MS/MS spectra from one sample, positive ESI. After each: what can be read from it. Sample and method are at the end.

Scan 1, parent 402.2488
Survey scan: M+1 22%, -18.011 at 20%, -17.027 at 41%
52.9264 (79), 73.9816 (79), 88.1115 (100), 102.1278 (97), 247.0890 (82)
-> Tentative composition C20H36NO7+. This scan alone may not settle the call. Some main peaks are unassigned, so the spectrum may be mixed. tR 540 s. Collision energy 30.

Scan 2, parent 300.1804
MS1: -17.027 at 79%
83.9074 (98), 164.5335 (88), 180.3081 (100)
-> Tentative composition C15H26NO5+. This scan alone may not settle the call. Some main peaks are unassigned, so the spectrum may be mixed. tR 540 s. Collision energy 30.

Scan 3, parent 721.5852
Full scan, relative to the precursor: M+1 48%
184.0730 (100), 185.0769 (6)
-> C39H82N2O7P+; most likely C39H81N2O7P as [M+H]+. No structure assigned. tR 540 s. Collision energy 30.

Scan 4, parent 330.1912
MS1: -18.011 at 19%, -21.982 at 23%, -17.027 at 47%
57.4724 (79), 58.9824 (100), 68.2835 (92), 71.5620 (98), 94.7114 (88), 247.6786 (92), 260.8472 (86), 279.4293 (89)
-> Tentative composition C16H28NO6+. This scan alone may not settle the call. Some main peaks are unassigned, so the spectrum may be mixed. tR 540 s. Collision energy 30.

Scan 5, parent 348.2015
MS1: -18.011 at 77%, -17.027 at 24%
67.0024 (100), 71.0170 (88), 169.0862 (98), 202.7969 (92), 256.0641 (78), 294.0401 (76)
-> Tentative composition C16H30NO7+. Some main peaks are unassigned, so the spectrum may be mixed. tR 541 s. Collision energy 30.

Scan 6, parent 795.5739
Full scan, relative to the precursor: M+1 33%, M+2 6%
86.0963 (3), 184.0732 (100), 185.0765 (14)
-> Tentative composition C45H81NO8P+. tR 541 s. Collision energy 30.

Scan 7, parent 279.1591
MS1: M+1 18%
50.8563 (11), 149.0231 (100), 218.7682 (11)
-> Tentatively Dibutyl phthalate, CCCCOC(=O)c1ccccc1C(=O)OCCCC or a related isomer (C16H22O4, [M+H]+). Class: Benzene and substituted derivatives. This scan alone may not settle the call. tR 541 s. Collision energy 30.
Ranked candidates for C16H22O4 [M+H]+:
Dibutyl phthalate, CCCCOC(=O)c1ccccc1C(=O)OCCCC: 29%
Diisobutyl phthalate, CC(C)COC(=O)c1ccccc1C(=O)OCC(C)C: 9%
Octyl hydrogen phthalate, CCCCCCCCOC(=O)c1ccccc1C(=O)O: 7%
MEHP, CCCCC(CC)COC(=O)c1ccccc1C(=O)O: 3%
something else: 52%

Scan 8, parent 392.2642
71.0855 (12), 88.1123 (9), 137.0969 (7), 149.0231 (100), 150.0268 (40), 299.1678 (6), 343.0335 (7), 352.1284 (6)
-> Tentative composition C19H38NO7+. This ion alone may not settle the call. The spectrum may be mixed. tR 542 s. Collision energy 30.

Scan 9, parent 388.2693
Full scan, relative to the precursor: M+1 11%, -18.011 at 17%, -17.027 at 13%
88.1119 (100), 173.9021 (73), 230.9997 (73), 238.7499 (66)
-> Tentative composition C20H38NO6+. Some main peaks are unassigned, so the spectrum may be mixed. tR 542 s. Collision energy 30.

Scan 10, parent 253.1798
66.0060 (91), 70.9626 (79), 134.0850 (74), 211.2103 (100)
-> Tentative composition C15H25O3+. This scan alone may not settle the call. Some main peaks are unassigned, so the spectrum may be mixed. The spectrum may be mixed. tR 542 s. Collision energy 30.

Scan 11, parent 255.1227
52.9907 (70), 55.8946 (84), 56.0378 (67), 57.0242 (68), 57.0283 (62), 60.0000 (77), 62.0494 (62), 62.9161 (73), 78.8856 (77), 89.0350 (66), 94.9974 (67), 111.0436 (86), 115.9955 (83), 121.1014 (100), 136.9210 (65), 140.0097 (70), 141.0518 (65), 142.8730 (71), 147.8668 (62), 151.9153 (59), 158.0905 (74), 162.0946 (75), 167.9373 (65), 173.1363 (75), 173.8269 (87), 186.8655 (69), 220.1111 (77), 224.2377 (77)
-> Tentative composition C13H19O5+. This ion alone may not settle the call. Some main peaks are unassigned, so the spectrum may be mixed. The spectrum may be mixed. tR 542 s. Collision energy 30.

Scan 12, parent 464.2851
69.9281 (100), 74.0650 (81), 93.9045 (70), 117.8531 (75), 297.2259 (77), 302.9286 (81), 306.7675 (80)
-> Tentative composition C22H42NO9+. This ion alone may not settle the call. Some main peaks are unassigned, so the spectrum may be mixed. The spectrum may be mixed. tR 542 s. Collision energy 30.

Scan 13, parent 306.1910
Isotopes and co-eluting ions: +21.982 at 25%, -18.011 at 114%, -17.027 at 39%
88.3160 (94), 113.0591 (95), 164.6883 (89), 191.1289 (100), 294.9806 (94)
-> Tentative composition C14H28NO6+. This scan alone may not settle the call. Some main peaks are unassigned, so the spectrum may be mixed. tR 542 s. Collision energy 30.

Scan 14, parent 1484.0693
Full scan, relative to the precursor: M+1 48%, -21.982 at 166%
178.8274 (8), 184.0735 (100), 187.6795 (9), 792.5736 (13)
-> Tentative composition C82H153N2O16P2+. tR 542 s. Collision energy 30.

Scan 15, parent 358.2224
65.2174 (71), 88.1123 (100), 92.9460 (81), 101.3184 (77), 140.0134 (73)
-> Tentative composition C18H32NO6+. This ion alone may not settle the call. Some main peaks are unassigned, so the spectrum may be mixed. The spectrum may be mixed. tR 542 s. Collision energy 30.

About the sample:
Organism: Caenorhabditis elegans
Acquired on: Thermo Orbitrap ID-X Tribrid
Method: positive mode lipidomics, C18
Time: day 1 adult
Material: whole worms (day 1 adults)
Medium: NGM plates with OP50, 51 mM NaCl
Genotype: wild type
Sample metadata: sample source: C.Elegans tissue
Study: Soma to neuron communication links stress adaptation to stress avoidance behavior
